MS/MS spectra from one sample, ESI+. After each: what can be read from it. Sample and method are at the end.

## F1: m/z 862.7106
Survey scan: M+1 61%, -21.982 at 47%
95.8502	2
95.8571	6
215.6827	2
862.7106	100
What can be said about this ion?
Composition C50H97NNaO8+; not identified further. This ion alone may not settle the call. Elutes at 14.0 min. CE 25.

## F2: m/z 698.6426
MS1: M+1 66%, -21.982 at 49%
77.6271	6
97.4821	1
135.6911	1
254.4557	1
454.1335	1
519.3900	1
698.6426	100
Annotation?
Composition C44H85NNaO3+; not identified further. This ion alone may not settle the call. Elutes at 13.9 min. CE 25.

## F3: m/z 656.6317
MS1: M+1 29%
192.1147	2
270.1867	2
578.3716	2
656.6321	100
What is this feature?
Tentative composition C42H83NNaO2+. This ion alone may not settle the call. Elutes at 14.0 min. CE 25.

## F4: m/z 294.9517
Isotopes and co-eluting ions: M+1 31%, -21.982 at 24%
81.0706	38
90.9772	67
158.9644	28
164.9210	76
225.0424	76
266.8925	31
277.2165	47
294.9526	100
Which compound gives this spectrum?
Reads as inorganic or metal-containing ion. A better scan would help confirm this. Elutes at 13.9 min. CE 25.

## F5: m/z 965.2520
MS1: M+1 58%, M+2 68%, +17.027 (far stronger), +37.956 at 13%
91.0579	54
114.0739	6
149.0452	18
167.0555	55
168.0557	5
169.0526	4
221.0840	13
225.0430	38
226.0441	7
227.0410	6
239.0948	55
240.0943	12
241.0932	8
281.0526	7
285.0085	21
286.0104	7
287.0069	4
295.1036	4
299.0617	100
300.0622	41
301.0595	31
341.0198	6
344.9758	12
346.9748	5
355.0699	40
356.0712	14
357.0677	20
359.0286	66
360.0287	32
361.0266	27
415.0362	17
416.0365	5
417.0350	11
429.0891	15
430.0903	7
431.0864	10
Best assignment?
Reads as siloxane background ion. Elutes at 14.0 min. CE 25.

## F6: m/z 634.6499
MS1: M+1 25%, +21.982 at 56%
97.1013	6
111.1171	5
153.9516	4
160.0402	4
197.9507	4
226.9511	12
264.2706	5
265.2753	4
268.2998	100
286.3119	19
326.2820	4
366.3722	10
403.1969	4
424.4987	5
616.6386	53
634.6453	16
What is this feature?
Tentative composition C42H84NO2+. A better scan would help confirm this. Elutes at 13.9 min. CE 25.

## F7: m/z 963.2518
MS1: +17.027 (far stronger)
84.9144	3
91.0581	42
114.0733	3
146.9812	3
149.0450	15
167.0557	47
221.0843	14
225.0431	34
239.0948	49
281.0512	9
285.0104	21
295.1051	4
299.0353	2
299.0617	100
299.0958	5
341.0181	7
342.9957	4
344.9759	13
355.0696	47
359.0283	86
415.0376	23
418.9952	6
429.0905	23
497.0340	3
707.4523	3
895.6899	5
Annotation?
Reads as siloxane background ion. Elutes at 14.0 min. CE 25.

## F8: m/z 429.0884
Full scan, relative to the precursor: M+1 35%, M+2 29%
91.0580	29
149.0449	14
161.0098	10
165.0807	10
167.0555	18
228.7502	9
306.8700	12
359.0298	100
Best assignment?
Reads as siloxane background ion. Elutes at 14.0 min. CE 25.

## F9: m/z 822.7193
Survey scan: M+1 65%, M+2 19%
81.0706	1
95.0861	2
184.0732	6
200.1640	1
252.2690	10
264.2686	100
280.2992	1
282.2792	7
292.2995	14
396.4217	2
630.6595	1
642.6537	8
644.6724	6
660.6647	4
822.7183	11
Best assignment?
Composition C50H96NO7+; not identified further. Elutes at 14.0 min. CE 25.

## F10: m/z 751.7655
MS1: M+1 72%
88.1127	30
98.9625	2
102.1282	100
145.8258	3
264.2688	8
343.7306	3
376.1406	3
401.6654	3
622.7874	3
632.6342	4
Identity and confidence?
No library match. Tentative formulas, best first: C48H99N2O3+, score 0.54. If right, neutral C48H98N2O3, [M+H]+. If C48H99N2O3+: peaks explained: 264.2688 C18H34N+, 102.1282 C6H16N+, 88.1127 C5H14N+. Elutes at 14.0 min. CE 25.

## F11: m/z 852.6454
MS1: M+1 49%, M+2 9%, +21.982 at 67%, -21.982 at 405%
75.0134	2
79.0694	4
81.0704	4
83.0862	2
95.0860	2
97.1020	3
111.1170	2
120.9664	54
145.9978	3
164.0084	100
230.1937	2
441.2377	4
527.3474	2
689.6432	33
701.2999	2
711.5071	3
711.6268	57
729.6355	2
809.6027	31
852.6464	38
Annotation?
Likely formula C47H92NO8P ([M+Na]+, ion C47H92NNaO8P+). Elutes at 14.0 min. CE 25.

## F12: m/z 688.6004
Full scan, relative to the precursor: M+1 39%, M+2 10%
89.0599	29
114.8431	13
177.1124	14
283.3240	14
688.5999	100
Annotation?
Tentatively the lipid Cer 42:1;O2 (C42H83NO3, [M+K]+). This ion alone may not settle the call. Elutes at 14.0 min. CE 25.

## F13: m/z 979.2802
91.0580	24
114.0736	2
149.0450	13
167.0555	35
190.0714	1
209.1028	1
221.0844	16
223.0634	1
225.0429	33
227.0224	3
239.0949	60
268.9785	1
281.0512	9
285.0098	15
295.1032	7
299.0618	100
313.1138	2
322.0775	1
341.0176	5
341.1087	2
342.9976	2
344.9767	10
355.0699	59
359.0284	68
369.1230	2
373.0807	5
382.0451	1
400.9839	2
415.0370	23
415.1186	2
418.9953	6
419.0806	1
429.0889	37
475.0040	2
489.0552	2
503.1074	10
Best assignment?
Reads as siloxane background ion. Elutes at 14.0 min. CE 25.

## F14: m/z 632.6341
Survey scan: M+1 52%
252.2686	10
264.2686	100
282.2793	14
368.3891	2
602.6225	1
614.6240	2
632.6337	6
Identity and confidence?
Composition C42H82NO2+; not identified further. Elutes at 14.0 min. CE 25.

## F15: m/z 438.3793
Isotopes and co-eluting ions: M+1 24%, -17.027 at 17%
89.0602	75
98.9959	27
133.0860	79
232.7814	35
239.1492	100	C10H23O6+
369.7179	28
380.1389	33
Identity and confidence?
Likely formula C23H48O6 ([M+NH4]+, ion C23H52NO6+). Likely class: Organooxygen compounds. Elutes at 13.9 min. CE 25.
Ranked candidates for C23H48O6 [M+NH4]+: 0.15 2-[2-[2-[2-(2-tridecoxyethoxy)ethoxy]ethoxy]ethoxy]ethanol, CCCCCCCCCCCCCOCCOCCOCCOCCOCCO; 0.05 CCCCCCCCCCCC(C)OCCOCCOCCOCCOCCO (in silico); 0.80 other

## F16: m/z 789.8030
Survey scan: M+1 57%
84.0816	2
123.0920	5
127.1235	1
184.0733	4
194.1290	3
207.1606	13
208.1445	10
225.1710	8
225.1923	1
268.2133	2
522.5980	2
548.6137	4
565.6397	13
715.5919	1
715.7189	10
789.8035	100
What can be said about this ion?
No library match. Formula: undetermined. By mass alone: 127.1235 C7H15N2+, 123.0920 C7H11N2+, 84.0816 C5H10N+. Commonly read as 84.0816 (lysine or pipecolate immonium), though other structures fit. Elutes at 14.1 min. CE 25.

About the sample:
Mass spectrometer: Thermo Q Exactive Orbitrap
Run details: run type: pooled QC; method: positive ion mode; sample source: Renal cancer cells (RCC4) Factor Value[Ion; material: Renal cancer cells (RCC4); chromatography: Reversed phase; ACQUITY UPLC CSH C18 (150 x 2.1mm,1.7um)
Data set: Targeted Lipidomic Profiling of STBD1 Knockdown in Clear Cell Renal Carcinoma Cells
